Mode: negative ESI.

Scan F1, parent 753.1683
mz[183.045]=8 C12H7O2-
mz[255.030]=45
mz[283.025]=100
mz[284.029]=5
mz[285.041]=19 C15H9O6-
Interpretation: Best ion formula, uncertain: C36H33O18-. Collision energy 27.5.

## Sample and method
Study organism: Clematis chinensis
Instrument: Q Exactive
Project: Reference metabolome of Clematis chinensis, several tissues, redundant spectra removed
